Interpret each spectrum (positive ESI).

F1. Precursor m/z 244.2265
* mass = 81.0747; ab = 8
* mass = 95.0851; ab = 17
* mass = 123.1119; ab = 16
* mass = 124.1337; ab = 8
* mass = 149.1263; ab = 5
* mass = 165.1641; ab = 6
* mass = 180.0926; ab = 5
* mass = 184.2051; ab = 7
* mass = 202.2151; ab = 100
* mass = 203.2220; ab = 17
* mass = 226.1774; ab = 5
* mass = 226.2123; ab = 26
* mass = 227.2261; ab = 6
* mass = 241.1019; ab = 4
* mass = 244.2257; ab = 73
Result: Ion C14H30NO2+, likely [M+H]+ of C14H29NO2; structure open. A better scan would help confirm this. Confidence 0.82. RT 5.3 min.
Fragment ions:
  95.0851 = C7H11+ (loss of C7H19NO2)
  165.1641 = C12H21+ (loss of C2H9NO2)
  184.2051 = C12H26N+ (loss of C2H4O2)
  202.2151 = C12H28NO+ (loss of C2H2O)
  244.2257 = C14H30NO2+ (precursor)
Ranked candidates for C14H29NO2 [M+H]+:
  N-lauroylethanolamine, CCCCCCCCCCCC(=O)NCCO, p=0.31
  other, p=0.69

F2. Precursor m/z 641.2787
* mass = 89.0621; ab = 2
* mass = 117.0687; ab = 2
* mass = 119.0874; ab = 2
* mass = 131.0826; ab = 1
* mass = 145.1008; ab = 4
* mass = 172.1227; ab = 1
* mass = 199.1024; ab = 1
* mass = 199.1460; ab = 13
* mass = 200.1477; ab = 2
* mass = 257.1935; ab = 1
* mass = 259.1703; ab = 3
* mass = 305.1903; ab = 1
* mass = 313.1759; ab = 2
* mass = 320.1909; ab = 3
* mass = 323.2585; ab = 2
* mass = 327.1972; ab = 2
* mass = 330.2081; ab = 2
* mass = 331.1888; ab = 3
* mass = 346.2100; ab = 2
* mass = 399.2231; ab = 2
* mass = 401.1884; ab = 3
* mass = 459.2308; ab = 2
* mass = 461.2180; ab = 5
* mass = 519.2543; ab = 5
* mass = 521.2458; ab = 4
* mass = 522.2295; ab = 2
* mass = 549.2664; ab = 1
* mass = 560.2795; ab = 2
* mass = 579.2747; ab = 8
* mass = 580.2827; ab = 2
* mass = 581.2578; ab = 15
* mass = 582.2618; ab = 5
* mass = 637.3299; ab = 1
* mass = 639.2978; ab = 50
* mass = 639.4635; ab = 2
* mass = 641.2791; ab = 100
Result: Neutral losses: C2H4O2 to 581.2578. Low-mass fragments fit 145.1008 C11H13+. No formula scored well. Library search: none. RT 5.3 min.

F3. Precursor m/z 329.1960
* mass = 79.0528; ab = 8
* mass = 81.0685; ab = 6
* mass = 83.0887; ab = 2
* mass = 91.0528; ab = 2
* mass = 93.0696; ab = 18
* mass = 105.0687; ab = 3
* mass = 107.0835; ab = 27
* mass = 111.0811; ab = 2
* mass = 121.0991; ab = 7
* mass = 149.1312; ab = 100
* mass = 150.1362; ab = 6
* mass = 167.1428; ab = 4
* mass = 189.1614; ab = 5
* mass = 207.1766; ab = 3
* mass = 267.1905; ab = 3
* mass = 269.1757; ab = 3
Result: Ion C17H29O6+, likely [M+H]+ of C17H28O6; structure open. A better scan would help confirm this. Confidence 0.88. RT 5.3 min.
Fragment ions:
  93.0696 = C7H9+
  149.1312 = C11H17+ (loss of C6H12O6)
  167.1428 = C11H19O+ (loss of C6H10O5)

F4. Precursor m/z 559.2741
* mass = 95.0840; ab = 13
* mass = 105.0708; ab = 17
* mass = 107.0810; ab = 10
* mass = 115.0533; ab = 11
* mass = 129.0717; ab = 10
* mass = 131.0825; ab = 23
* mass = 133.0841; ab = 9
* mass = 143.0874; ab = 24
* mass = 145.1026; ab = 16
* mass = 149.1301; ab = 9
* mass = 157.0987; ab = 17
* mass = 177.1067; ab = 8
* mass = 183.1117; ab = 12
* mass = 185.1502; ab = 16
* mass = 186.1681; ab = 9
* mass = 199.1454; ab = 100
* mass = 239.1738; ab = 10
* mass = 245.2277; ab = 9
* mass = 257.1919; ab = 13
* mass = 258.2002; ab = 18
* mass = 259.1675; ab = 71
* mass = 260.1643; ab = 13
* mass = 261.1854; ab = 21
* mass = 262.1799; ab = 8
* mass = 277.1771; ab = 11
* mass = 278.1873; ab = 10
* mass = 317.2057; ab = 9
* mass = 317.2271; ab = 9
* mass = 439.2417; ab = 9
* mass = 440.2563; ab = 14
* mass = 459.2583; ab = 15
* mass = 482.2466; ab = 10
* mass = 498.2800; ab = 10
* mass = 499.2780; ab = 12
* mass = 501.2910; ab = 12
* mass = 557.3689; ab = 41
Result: Low-mass fragments fit 115.0533 C9H7+, 107.0810 C3H11N2O2+. No formula scored well. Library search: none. RT 5.3 min.

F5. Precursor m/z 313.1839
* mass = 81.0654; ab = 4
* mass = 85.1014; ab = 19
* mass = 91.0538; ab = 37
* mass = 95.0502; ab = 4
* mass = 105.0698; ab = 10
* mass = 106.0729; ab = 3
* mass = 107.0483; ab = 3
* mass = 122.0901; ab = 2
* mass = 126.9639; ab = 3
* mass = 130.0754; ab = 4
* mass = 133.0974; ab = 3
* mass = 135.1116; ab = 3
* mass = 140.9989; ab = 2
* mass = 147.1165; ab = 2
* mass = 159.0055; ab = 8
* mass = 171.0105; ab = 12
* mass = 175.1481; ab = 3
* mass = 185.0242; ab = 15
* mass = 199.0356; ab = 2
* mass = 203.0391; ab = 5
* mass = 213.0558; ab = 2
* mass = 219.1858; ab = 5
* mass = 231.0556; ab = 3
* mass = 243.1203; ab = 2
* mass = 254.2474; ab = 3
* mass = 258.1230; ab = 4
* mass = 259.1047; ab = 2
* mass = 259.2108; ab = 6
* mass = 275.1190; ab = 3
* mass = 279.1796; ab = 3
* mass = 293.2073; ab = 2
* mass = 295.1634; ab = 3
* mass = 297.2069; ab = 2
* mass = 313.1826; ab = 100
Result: Ion formula probably C17H29O3S+. Confidence 0.59. RT 5.3 min.
Fragment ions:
  85.1014 = C6H13+
  91.0538 = C7H7+
  105.0698 = C8H9+
  107.0483 = C7H7O+
  147.1165 = C11H15+ (loss of C6H14O3S)
  171.0105 = C7H7O3S+ (loss of C10H22)
  175.1481 = C13H19+ (loss of C4H10O3S)
  243.1203 = C16H19S+ (loss of CH10O3)
  313.1826 = C17H29O3S+ (precursor)

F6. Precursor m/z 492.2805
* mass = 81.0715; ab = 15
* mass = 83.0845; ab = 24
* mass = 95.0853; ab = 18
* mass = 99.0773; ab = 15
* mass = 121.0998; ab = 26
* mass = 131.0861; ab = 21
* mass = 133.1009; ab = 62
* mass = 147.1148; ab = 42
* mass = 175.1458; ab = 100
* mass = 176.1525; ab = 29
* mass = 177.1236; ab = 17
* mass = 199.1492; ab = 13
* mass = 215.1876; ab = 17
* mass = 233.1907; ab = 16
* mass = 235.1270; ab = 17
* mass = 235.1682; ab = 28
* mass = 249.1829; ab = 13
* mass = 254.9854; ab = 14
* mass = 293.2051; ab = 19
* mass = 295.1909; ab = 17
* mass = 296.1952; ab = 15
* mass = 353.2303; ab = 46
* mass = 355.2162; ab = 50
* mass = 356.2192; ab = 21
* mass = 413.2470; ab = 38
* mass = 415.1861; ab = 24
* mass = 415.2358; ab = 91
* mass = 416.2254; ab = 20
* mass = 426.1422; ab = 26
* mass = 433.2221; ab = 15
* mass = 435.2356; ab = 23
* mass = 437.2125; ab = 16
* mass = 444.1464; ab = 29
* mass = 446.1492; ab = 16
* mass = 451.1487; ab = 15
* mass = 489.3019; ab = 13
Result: Ion formula C23H42NO10+; adduct and structure open. A better scan would help confirm this. RT 5.3 min.

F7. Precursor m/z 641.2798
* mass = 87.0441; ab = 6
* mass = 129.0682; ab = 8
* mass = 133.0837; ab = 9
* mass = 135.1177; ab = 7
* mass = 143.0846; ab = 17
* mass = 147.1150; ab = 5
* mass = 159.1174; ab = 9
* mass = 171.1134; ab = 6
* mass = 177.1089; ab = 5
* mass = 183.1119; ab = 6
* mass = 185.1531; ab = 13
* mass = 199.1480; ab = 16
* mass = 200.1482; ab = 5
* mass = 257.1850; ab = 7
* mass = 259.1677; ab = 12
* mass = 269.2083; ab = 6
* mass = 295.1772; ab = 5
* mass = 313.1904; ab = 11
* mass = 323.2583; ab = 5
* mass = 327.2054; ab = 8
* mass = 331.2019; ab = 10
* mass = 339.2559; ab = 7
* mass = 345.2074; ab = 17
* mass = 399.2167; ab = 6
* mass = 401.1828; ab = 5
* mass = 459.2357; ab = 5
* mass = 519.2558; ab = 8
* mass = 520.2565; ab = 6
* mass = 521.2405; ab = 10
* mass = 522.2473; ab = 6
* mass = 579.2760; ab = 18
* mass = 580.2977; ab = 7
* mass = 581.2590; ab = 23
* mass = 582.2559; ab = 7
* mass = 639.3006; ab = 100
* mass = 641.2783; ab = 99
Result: Neutral losses: C2H4O2 to 581.2590. Low-mass fragments fit 159.1174 C12H15+, 143.0846 C11H11+, 87.0441 C4H7O2+. No formula scored well. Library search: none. RT 5.3 min.

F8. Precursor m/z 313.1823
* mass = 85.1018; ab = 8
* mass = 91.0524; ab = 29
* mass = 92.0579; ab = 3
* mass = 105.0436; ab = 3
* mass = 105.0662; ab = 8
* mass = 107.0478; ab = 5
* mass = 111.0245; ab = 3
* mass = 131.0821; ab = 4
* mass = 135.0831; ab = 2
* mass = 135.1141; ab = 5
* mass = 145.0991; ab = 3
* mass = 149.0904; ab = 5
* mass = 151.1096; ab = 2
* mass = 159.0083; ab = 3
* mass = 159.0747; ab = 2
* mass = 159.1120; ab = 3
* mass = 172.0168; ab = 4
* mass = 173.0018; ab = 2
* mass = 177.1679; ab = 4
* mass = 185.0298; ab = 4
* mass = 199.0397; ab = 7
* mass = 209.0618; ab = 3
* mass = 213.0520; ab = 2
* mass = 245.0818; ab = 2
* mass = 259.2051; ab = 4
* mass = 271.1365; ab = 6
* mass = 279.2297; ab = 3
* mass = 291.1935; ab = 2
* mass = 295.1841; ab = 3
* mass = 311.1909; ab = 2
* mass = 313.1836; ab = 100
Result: Ion formula probably C17H29O3S+. A better scan would help confirm this. RT 5.3 min.

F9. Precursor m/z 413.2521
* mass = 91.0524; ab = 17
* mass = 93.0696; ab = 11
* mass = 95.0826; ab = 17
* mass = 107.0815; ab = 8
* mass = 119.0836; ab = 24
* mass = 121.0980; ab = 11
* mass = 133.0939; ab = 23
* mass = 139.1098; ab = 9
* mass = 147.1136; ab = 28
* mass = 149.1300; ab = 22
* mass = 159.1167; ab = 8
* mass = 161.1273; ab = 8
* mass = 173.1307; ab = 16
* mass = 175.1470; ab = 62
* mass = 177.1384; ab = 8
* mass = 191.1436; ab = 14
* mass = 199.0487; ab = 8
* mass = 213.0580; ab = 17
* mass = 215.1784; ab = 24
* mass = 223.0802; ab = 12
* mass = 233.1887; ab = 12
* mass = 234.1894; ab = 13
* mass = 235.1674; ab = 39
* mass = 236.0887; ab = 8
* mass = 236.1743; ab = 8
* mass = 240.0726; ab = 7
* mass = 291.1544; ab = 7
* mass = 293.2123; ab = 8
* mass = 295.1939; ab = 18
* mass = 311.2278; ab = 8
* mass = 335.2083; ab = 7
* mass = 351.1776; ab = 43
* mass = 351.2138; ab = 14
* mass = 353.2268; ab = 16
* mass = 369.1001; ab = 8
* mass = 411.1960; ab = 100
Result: Ion formula probably C22H37O7+. Some main peaks are unassigned, so the spectrum may be mixed. RT 5.3 min.

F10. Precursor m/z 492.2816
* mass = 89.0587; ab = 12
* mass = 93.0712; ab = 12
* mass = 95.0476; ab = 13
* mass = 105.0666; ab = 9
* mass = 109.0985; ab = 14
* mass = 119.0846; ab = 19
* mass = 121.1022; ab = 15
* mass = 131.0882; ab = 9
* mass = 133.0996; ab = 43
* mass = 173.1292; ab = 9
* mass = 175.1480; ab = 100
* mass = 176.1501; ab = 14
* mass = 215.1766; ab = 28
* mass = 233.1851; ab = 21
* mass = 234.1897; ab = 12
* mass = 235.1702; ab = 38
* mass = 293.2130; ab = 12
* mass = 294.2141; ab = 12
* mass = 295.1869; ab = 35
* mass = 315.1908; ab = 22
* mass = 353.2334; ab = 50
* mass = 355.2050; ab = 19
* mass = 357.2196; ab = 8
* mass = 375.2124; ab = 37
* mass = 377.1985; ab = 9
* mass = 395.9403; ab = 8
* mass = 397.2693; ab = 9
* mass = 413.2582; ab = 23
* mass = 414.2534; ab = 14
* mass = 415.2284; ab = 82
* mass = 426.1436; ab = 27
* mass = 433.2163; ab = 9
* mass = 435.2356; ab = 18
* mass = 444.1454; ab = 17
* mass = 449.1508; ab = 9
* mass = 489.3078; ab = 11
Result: Ion formula probably C23H42NO10+. A better scan would help confirm this. RT 5.3 min.

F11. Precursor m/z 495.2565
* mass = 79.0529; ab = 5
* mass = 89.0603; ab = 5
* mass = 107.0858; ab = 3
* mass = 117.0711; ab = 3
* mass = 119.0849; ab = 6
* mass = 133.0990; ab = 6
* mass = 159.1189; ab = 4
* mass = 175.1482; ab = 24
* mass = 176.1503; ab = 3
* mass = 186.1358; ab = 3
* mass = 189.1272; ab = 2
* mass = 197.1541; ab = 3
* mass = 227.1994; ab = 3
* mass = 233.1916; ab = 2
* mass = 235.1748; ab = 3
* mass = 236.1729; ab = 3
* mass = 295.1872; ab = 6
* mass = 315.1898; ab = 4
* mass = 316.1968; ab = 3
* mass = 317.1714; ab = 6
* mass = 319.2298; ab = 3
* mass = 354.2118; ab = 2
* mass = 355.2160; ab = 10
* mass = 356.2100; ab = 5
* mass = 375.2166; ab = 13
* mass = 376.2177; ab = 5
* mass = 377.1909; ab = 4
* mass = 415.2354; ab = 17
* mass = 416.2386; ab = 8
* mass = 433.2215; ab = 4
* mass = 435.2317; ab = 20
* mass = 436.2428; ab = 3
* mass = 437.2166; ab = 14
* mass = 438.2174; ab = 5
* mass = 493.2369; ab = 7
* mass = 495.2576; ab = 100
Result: Ion formula probably C24H40NaO9+. Confidence 0.54. RT 5.3 min.
Fragment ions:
  89.0603 = C4H9O2+
  107.0858 = C8H11+
  119.0849 = C9H11+
  175.1482 = C13H19+
  189.1272 = C13H17O+
  197.1541 = C12H21O2+
  227.1994 = C14H27O2+
  295.1872 = C15H28NaO4+
  317.1714 = C17H26NaO4+ (loss of C7H14O5)
  375.2166 = C22H31O5+ (loss of C2H9NaO4)
  377.1909 = C19H30NaO6+ (loss of C5H10O3)
  435.2317 = C22H36NaO7+ (loss of C2H4O2)
  495.2576 = C24H40NaO9+ (precursor)

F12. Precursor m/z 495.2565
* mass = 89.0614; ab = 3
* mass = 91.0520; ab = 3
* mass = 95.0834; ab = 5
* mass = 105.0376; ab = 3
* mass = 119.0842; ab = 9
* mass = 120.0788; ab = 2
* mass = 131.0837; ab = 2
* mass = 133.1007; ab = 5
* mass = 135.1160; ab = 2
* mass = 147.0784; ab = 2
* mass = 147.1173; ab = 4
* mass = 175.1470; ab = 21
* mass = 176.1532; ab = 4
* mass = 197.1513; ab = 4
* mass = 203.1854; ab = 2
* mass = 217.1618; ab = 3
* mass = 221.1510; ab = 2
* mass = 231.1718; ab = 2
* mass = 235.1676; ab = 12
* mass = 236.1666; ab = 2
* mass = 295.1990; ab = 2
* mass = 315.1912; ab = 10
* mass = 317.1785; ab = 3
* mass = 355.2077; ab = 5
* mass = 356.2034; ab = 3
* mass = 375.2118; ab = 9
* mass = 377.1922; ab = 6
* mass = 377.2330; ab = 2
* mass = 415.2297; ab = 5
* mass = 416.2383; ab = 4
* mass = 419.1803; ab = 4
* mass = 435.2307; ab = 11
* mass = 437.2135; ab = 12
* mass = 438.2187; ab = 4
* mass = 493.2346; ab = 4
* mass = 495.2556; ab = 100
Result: Ion formula probably C24H40NaO9+. A better scan would help confirm this. Confidence 0.80. RT 5.3 min.
Fragment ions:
  133.1007 = C10H13+
  135.1160 = C10H15+
  147.0784 = C8H12NaO+
  147.1173 = C11H15+
  175.1470 = C13H19+
  197.1513 = C10H22NaO2+
  221.1510 = C12H22NaO2+
  231.1718 = C14H24NaO+
  315.1912 = C18H28NaO3+ (loss of C6H12O6)
  355.2077 = C17H32NaO6+ (loss of C7H8O3)
  375.2118 = C20H32NaO5+ (loss of C4H8O4)
  377.1922 = C19H30NaO6+ (loss of C5H10O3)
  377.2330 = C22H33O5+ (loss of C2H7NaO4)
  495.2556 = C24H40NaO9+ (precursor)

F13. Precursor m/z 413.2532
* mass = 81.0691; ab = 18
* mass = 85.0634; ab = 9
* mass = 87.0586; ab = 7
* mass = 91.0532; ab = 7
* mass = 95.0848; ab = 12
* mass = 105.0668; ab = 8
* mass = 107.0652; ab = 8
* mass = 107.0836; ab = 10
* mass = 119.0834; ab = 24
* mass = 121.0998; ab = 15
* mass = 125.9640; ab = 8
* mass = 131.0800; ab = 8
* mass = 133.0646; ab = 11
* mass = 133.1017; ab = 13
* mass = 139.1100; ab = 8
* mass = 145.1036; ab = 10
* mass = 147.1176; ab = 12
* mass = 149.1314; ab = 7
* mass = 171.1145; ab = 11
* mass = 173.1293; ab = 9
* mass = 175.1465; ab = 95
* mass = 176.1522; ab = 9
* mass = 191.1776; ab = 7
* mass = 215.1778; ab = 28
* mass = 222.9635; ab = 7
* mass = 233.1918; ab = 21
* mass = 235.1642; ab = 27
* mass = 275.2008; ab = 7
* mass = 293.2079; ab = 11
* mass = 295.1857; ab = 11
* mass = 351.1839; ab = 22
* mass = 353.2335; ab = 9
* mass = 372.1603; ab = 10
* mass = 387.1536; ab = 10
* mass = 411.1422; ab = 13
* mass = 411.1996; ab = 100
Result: Ion formula probably C22H37O7+. A better scan would help confirm this. RT 5.3 min.

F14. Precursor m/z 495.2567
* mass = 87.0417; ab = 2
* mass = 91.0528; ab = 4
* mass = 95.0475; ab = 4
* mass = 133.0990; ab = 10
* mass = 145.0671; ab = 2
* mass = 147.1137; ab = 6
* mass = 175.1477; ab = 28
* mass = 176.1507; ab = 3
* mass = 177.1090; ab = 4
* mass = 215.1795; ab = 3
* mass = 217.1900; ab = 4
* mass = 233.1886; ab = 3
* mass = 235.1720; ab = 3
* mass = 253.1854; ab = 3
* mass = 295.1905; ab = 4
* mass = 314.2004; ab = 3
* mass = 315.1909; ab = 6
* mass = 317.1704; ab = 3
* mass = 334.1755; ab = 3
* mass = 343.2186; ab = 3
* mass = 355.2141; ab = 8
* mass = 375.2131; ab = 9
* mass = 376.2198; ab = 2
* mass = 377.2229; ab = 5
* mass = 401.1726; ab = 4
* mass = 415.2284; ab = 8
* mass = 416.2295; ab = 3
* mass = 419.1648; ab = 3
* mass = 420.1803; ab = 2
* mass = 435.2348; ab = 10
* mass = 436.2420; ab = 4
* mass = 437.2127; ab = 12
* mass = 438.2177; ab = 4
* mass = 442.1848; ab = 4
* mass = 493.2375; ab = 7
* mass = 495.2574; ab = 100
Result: Ion formula probably C24H40NaO9+. Confidence 0.56. RT 5.4 min.
Fragment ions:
  95.0475 = C4H8NaO+
  175.1477 = C13H19+
  215.1795 = C16H23+
  295.1905 = C17H27O4+
  315.1909 = C18H28NaO3+ (loss of C6H12O6)
  317.1704 = C17H26NaO4+ (loss of C7H14O5)
  334.1755 = C17H27NaO5+•
  375.2131 = C20H32NaO5+ (loss of C4H8O4)
  415.2284 = C19H36NaO8+ (loss of C5H4O)
  435.2348 = C22H36NaO7+ (loss of C2H4O2)
  437.2127 = C21H34NaO8+ (loss of C3H6O)
  495.2574 = C24H40NaO9+ (precursor)

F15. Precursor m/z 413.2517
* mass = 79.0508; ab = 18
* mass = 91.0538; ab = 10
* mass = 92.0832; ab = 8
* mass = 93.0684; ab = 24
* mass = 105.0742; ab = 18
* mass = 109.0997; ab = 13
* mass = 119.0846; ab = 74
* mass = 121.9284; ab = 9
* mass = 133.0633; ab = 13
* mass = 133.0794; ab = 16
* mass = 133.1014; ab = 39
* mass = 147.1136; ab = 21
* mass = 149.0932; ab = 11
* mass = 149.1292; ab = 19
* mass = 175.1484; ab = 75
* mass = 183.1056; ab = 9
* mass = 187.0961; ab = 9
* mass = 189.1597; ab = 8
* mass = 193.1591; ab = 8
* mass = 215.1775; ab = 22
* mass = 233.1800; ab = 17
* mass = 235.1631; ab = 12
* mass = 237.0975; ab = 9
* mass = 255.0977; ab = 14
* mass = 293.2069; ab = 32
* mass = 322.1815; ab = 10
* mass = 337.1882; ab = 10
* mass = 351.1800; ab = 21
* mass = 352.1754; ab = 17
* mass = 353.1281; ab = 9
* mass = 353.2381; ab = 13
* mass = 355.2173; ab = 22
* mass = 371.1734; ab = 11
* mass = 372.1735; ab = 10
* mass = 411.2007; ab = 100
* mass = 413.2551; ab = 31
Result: Ion formula probably C22H37O7+. A better scan would help confirm this. Some main peaks are unassigned, so the spectrum may be mixed. RT 5.4 min.

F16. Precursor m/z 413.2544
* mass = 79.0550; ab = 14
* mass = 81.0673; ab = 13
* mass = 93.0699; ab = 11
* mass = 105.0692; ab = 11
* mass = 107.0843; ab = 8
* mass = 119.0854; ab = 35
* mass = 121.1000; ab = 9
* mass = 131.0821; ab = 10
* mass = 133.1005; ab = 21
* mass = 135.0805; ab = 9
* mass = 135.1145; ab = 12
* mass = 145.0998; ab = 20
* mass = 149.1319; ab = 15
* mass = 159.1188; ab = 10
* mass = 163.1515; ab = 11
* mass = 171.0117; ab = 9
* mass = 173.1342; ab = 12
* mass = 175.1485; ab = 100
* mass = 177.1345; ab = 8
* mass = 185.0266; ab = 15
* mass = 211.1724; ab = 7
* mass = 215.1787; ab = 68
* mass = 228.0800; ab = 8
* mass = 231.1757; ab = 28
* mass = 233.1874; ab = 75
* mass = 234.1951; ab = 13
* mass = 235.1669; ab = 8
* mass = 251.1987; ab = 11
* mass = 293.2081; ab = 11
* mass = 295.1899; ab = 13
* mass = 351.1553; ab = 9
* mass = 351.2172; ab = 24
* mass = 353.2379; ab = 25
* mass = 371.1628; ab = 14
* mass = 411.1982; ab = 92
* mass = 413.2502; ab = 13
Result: Ion formula probably C22H37O7+. A better scan would help confirm this. Confidence 0.80. RT 5.4 min.
Fragment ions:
  79.0550 = C6H7+
  93.0699 = C7H9+
  105.0692 = C8H9+
  107.0843 = C8H11+
  119.0854 = C9H11+
  121.1000 = C9H13+
  133.1005 = C10H13+
  135.0805 = C9H11O+
  145.0998 = C11H13+
  149.1319 = C11H17+
  175.1485 = C13H19+
  215.1787 = C16H23+ (loss of C6H14O7)
  251.1987 = C16H27O2+ (loss of C6H10O5)
  295.1899 = C17H27O4+ (loss of C5H10O3)
  351.2172 = C20H31O5+ (loss of C2H6O2)
  413.2502 = C22H37O7+ (precursor)

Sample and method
Acquired on: maXis
Study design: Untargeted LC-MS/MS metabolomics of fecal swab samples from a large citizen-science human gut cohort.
Run type: blank
Study: AmericanGut3K dataset
Tags: Fecal
Repository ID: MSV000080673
